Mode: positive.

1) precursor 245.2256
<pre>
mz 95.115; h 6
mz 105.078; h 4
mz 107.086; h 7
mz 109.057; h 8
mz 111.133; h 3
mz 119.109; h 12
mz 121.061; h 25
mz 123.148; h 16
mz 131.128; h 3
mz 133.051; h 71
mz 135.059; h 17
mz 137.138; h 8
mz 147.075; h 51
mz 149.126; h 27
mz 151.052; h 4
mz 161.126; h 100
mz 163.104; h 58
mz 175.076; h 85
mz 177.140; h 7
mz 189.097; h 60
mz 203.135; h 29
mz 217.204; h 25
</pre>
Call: The ion is C18H29+. This scan alone may not settle the call. Some main peaks are unassigned, so the spectrum may be mixed. Retention 689 s.

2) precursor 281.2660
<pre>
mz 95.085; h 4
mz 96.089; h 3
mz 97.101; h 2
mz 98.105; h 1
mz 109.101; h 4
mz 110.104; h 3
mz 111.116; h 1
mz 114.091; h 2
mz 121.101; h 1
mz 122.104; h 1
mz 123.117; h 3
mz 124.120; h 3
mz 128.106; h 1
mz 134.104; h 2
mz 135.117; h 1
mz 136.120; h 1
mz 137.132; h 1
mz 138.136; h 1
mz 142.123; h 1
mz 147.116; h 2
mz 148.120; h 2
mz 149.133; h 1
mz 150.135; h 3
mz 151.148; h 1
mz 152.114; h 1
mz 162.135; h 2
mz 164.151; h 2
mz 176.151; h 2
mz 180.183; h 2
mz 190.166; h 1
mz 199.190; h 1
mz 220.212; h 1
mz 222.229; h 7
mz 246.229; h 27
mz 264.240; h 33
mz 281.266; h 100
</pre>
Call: The ion is C18H34NO+. What was isolated is the M+1 isotope of that ion. Retention 699 s.

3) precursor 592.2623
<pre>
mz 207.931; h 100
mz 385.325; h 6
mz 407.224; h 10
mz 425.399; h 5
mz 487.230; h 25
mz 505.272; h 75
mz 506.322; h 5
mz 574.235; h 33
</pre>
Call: The ion is C28H44NNaO9P+. This scan alone may not settle the call. Retention 702 s.

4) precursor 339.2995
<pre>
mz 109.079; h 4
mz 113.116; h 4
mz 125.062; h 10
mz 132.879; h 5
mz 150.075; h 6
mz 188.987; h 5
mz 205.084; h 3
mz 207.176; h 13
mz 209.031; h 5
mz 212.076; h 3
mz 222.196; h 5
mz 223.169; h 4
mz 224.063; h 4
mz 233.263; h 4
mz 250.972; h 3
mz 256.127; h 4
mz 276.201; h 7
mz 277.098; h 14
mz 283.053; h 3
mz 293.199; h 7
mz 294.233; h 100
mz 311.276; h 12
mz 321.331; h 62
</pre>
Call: Tentative composition C20H39N2O2+. This scan alone may not settle the call. Retention 704 s.

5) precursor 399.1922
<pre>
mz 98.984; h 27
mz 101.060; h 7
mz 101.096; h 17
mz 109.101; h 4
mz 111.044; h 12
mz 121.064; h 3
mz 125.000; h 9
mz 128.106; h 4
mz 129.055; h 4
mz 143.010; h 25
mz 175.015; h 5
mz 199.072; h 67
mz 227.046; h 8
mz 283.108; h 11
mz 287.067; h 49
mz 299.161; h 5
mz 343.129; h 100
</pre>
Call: Mass differences fit C4H8 to 343.129. Fragments with one fitting formula: 111.044 C6H7O2+, 101.096 C6H13O+, 101.060 C5H9O2+. Formula candidates: C20H32O6P+ 0.34. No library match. Retention 712 s.

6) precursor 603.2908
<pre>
mz 93.070; h 11; assignment C7H9+
mz 95.085; h 27; assignment C7H11+
mz 97.101; h 8; assignment C7H13+
mz 98.984; h 23; assignment H4O4P+
mz 105.070; h 7; assignment C8H9+
mz 107.085; h 11; assignment C8H11+
mz 109.101; h 20; assignment C8H13+
mz 111.117; h 6; assignment C8H15+
mz 117.070; h 5; assignment C9H9+
mz 119.085; h 11; assignment C9H11+
mz 121.101; h 21; assignment C9H13+
mz 123.117; h 6; assignment C9H15+
mz 131.085; h 5; assignment C10H11+
mz 133.101; h 12; assignment C10H13+
mz 135.117; h 16; assignment C10H15+
mz 145.101; h 10; assignment C11H13+
mz 147.117; h 7; assignment C11H15+
mz 149.132; h 12; assignment C11H17+
mz 155.010; h 92; assignment C3H8O5P+
mz 161.132; h 11; assignment C12H17+
mz 163.148; h 5; assignment C12H19+
mz 171.117; h 9; assignment C13H15+
mz 175.148; h 16; assignment C13H19+
mz 185.132; h 10; assignment C14H17+
mz 187.148; h 7; assignment C14H19+
mz 189.163; h 21; assignment C14H21+
mz 199.148; h 8; assignment C15H19+
mz 203.179; h 20; assignment C15H23+
mz 213.164; h 4; assignment C16H21+
mz 243.210; h 8; assignment C18H27+
mz 245.225; h 10; assignment C18H29+
mz 259.241; h 10; assignment C19H31+
mz 269.226; h 60; assignment C20H29+
mz 287.237; h 100; assignment C20H31O+
mz 361.273; h 13; assignment C23H37O3+
mz 441.241; h 6; assignment C23H38O6P+ (loss of C6H10O5)
</pre>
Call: Tentative composition C29H48O11P+. Retention 719 s.

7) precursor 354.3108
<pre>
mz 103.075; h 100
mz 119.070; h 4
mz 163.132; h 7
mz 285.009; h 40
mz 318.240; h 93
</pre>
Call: Likely siloxane background ion. This scan alone may not settle the call. Retention 725 s.

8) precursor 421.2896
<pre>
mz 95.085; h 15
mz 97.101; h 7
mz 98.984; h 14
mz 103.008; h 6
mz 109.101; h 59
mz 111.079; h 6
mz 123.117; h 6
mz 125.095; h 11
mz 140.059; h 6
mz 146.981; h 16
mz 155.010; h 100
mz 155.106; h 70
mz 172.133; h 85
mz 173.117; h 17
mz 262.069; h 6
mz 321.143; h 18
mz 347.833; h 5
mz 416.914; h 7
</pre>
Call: Fragments with one fitting formula: 155.106 C9H15O2+, 123.117 C9H15+, 109.101 C8H13+, 97.101 C7H13+, 95.085 C7H11+. Formula: undetermined. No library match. Retention 726 s.

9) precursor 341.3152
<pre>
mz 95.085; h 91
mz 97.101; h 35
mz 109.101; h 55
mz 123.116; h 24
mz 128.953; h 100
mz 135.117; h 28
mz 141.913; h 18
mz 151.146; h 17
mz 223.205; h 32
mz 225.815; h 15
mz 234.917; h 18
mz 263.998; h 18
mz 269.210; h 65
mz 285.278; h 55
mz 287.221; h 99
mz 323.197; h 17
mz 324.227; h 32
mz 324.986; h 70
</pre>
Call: Tentative composition C20H41N2O2+. This scan alone may not settle the call. Retention 731 s.

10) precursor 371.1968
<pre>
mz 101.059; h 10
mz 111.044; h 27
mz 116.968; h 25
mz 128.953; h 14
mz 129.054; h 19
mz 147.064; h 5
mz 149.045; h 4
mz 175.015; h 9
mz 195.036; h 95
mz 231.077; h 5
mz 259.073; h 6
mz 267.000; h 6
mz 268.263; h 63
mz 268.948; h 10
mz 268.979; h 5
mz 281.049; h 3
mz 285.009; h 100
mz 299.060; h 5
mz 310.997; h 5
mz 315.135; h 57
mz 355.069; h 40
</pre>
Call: Mass differences fit C4H8 to 315.135. Fragments with one fitting formula: 111.044 C6H7O2+, 101.059 C5H9O2+. Formula: undetermined. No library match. Retention 738 s.

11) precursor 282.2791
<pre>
mz 95.086; h 5; assignment C7H11+ (loss of C11H25NO)
mz 97.065; h 1; assignment C6H9O+ (loss of C12H27N)
mz 97.101; h 6; assignment C7H13+ (loss of C11H23NO)
mz 100.075; h 3; assignment C5H10NO+ (loss of C13H26)
mz 107.085; h 1; assignment C8H11+ (loss of C10H25NO)
mz 109.101; h 4; assignment C8H13+ (loss of C10H23NO)
mz 111.080; h 2; assignment C7H11O+ (loss of C11H25N)
mz 111.117; h 4; assignment C8H15+ (loss of C10H21NO)
mz 114.091; h 6; assignment C6H12NO+ (loss of C12H24)
mz 121.101; h 2; assignment C9H13+ (loss of C9H23NO)
mz 123.117; h 3; assignment C9H15+ (loss of C9H21NO)
mz 125.096; h 2; assignment C8H13O+ (loss of C10H23N)
mz 125.133; h 1; assignment C9H17+ (loss of C9H19NO)
mz 128.107; h 4; assignment C7H14NO+ (loss of C11H22)
mz 135.117; h 4; assignment C10H15+ (loss of C8H21NO)
mz 137.132; h 2; assignment C10H17+ (loss of C8H19NO)
mz 139.112; h 2; assignment C9H15O+ (loss of C9H21N)
mz 142.122; h 3; assignment C8H16NO+ (loss of C10H20)
mz 149.132; h 4; assignment C11H17+ (loss of C7H19NO)
mz 151.148; h 1; assignment C11H19+ (loss of C7H17NO)
mz 153.127; h 2; assignment C10H17O+ (loss of C8H19N)
mz 156.138; h 3; assignment C9H18NO+ (loss of C9H18)
mz 163.148; h 3
mz 165.163; h 2; assignment C12H21+ (loss of C6H15NO)
mz 167.141; h 1
mz 170.153; h 2; assignment C10H20NO+ (loss of C8H16)
mz 177.163; h 3
mz 184.169; h 2; assignment C11H22NO+ (loss of C7H14)
mz 191.179; h 2
mz 198.185; h 1; assignment C12H24NO+ (loss of C6H12)
mz 212.201; h 2; assignment C13H26NO+ (loss of C5H10)
mz 226.216; h 1; assignment C14H28NO+ (loss of C4H8)
mz 245.224; h 1
mz 247.244; h 15
mz 265.254; h 16
mz 282.280; h 100; assignment C18H36NO+ precursor
</pre>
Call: The ion is C18H36NO+. Likely class: Fatty Acyls. Retention 765 s.

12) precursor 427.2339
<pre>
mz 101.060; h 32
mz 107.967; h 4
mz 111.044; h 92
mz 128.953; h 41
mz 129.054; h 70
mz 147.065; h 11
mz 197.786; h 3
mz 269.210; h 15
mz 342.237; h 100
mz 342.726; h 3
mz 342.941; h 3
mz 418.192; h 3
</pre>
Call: Fragments with one fitting formula: 147.065 C6H11O4+, 129.054 C6H9O3+, 111.044 C6H7O2+, 101.060 C5H9O2+. Formula: undetermined. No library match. Retention 768 s.

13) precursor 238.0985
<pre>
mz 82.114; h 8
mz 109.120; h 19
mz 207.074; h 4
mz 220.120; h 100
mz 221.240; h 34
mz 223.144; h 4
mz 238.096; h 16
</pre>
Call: The ion is C13H17ClNO+. This scan alone may not settle the call. Some main peaks are unassigned, so the spectrum may be mixed. Retention 771 s.

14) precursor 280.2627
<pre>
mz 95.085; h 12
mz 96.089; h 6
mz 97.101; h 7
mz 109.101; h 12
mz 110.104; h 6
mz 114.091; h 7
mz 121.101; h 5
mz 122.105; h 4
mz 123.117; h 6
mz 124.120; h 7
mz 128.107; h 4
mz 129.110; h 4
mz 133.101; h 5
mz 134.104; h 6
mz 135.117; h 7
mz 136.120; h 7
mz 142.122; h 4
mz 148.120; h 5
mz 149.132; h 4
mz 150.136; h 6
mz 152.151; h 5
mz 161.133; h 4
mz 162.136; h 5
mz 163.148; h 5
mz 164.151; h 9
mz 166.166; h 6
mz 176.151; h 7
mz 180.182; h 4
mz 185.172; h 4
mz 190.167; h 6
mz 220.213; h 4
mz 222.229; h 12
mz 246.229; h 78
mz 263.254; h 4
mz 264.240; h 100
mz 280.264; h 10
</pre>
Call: The ion is C18H34NO+. This scan alone may not settle the call. Some main peaks are unassigned, so the spectrum may be mixed. Retention 779 s.

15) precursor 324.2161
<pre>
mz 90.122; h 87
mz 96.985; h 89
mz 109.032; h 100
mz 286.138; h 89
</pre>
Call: Tentative composition C18H30NO4+. Retention 784 s.

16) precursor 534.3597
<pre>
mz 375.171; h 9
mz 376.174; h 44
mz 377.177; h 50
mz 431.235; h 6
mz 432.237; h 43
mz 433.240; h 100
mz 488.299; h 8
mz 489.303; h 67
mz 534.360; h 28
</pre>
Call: Mass differences fit C2H7N to 489.303. Formula candidates: C31H52NO4S+ 0.20. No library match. Retention 800 s.

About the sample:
Organism or sample type: Mus musculus
Mass spectrometer: LTQ Orbitrap Velos
Preparation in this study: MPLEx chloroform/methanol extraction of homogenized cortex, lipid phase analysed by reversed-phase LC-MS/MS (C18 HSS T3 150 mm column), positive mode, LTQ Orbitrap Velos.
Material: brain cortex
Time: 2 days
Method: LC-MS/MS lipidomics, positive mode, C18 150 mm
Treatment: West Nile virus E218A mutant
Extract: MPLEx chloroform/methanol, lipid phase
Strain: C57BL/6J
Data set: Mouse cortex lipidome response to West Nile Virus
Keywords: omics, lipidomics, WNV
